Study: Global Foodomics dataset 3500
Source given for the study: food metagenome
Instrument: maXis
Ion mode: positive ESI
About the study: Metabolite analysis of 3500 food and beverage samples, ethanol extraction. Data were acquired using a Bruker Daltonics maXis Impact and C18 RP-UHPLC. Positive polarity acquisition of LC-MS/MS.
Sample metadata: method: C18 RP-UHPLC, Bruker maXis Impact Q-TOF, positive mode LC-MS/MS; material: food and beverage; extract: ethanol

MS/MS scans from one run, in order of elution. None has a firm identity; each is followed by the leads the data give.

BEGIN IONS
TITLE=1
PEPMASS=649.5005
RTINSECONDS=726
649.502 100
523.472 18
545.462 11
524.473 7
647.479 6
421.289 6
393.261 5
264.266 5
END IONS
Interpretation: Ion formula probably C37H70NaO7+. This scan alone may not settle the call.

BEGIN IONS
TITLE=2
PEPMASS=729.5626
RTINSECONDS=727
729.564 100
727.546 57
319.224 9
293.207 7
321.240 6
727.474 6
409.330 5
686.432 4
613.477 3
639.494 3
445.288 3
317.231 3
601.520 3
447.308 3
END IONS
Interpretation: Ion formula probably C43H78NaO7+. This scan alone may not settle the call.

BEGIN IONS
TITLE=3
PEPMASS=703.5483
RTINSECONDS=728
703.548 100 precursor
293.208 11 C16H30NaO3+
447.309 8 C25H44NaO5+
587.466 6 C35H64NaO5+ (C6H12O2 lost)
321.237 5
701.535 4
615.495 2
575.500 2
411.351 2
588.462 2
322.240 2
294.210 2
383.311 1 C21H44NaO4+
616.500 1
END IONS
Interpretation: Ion formula probably C41H76NaO7+.

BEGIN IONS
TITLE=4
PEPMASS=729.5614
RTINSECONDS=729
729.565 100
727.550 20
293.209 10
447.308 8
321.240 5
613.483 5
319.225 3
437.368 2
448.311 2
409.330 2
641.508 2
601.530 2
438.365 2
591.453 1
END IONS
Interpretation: Ion formula probably C43H78NaO7+. This scan alone may not settle the call.

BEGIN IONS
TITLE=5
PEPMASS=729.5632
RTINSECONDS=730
729.564 100 precursor
727.546 8
447.308 7
293.206 7
321.241 5 C20H33O3+
613.482 4 C37H66NaO5+ (C6H12O2 lost)
641.515 3 C41H69O5+ (C2H9NaO2 lost)
448.309 2
409.334 1
322.241 1
614.480 1
437.358 1 C25H50NaO4+
425.322 1 C23H46NaO5+
642.516 1
END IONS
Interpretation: Ion formula probably C43H78NaO7+. (p = 0.87)

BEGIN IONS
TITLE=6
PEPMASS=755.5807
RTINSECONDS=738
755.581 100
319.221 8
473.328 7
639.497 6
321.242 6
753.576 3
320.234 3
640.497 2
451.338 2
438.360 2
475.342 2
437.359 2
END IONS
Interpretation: Ion formula probably C45H80NaO7+. This scan alone may not settle the call.

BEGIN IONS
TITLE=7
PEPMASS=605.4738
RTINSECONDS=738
605.475 100 precursor
411.348 16 C25H47O4+ (C10H19NaO2 lost)
439.375 8 C25H52NaO4+ (C10H14O2 lost)
355.281 7 C19H40NaO4+
327.252 7 C19H35O4+
433.330 7
155.144 6
377.266 6 C21H38NaO4+
412.346 5
384.317 5
356.290 5
383.318 4
405.295 4 C23H42NaO4+
461.358 4 C27H50NaO4+ (C8H16O2 lost)
END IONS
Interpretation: C35H66NaO6+; most likely C35H66O6 as [M+Na]+. No structure assigned. Likely class: Glycerolipids. This scan alone may not settle the call. (p = 0.91)

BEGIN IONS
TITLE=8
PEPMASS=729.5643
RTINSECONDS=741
729.564 100 precursor
319.225 12
321.242 8 C20H33O3+
447.305 6 C25H44NaO5+
641.510 5
411.348 4 C25H47O4+
409.331 3 C25H45O4+
473.322 2 C27H46NaO5+
642.517 2
445.289 2 C25H42NaO5+
613.481 2 C37H66NaO5+ (C6H12O2 lost)
320.229 2
643.515 2
603.535 1 C39H71O4+ (C4H7NaO3 lost)
END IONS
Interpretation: Ion formula probably C43H78NaO7+.

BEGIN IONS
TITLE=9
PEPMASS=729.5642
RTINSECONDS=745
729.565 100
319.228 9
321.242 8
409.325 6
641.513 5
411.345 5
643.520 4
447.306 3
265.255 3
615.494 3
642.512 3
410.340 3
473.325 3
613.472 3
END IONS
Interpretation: Ion formula probably C43H78NaO7+. This scan alone may not settle the call.

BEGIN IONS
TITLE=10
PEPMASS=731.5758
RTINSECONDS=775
731.581 100 precursor
321.238 12 C18H34NaO3+
643.532 7
447.306 6 C25H44NaO5+
293.213 5
411.347 5 C25H47O4+
729.566 4
615.496 3 C37H68NaO5+ (C6H12O2 lost)
END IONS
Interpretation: Ion formula probably C43H80NaO7+.
